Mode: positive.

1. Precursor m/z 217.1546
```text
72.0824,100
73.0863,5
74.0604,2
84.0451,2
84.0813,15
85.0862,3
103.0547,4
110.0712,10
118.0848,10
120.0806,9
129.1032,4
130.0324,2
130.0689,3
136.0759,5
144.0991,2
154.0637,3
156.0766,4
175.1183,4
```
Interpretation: Composition C10H21N2O3+; not identified further. A better scan would help confirm this. Some main peaks are unassigned, so the spectrum may be mixed. Retention time: 0.4 min.

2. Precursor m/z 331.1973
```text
72.0822,25
84.0447,21 "C4H6NO+"
84.0818,28 "C5H10N+"
86.0971,45 "C5H12N+"
110.0717,89 "C5H8N3+"
116.0701,30 "C5H10NO2+"
127.0869,28 "C6H11N2O+"
129.1031,57
130.0503,22 "C5H8NO3+"
130.0861,36 "C6H12NO2+"
143.1185,100 "C7H15N2O+"
147.1140,21 "C6H15N2O2+"
158.0936,28 "C6H12N3O2+"
161.0918,19 "C6H13N2O3+"
171.1144,29
173.1281,18 "C8H17N2O2+"
175.1195,46 "C6H15N4O2+"
244.1659,27 "C11H22N3O3+ loss of C3H5NO2"
```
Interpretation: Best ion formula, uncertain: C14H27N4O5+. A better scan would help confirm this. (p = 0.69). Retention time: 0.5 min.

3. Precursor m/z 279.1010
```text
70.0668,7
84.0456,65
87.0263,7 "C4H7S+"
102.0556,17 "C4H8NO2+ (*CCC(N)C(=O)O)"
103.0553,7 "C8H7+"
104.0534,51 "C4H10NS+"
110.0714,7
120.0813,63
122.0608,11 "C7H8NO+"
129.1028,7
130.0509,18 "C5H8NO3+ (*C(=O)CCC(N)C(=O)O)"
130.0850,7
133.0321,100 "C5H9O2S+ (*C(CCSC)C(=O)O)"
136.0762,6
150.0584,31 "C5H12NO2S+ (*NC(CCSC)C(=O)O)"
168.0653,38 "C8H10NO3+"
170.0623,7
216.0692,10 "C9H14NO3S+ loss of CH5NO2"
```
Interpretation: [M+H]+ of C10H18N2O5S, probably gamma-Glutamylmethionine, CSCCC(NC(=O)CCC(N)C(=O)O)C(=O)O. Class: Carboxylic acids and derivatives. (p = 0.78). Retention time: 0.5 min.
Possible structures for C10H18N2O5S [M+H]+ (probability): gamma-Glutamylmethionine, CSCCC(NC(=O)CCC(N)C(=O)O)C(=O)O (0.78); not listed (0.22)

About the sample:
Species: Mus musculus
Acquired on: impact
Study design: Untargeted LC-MS/MS metabolomics of a large set of mouse-derived samples arranged in 96-well plates, with solvent blanks, 50% methanol controls and standard mix QCs.
Method: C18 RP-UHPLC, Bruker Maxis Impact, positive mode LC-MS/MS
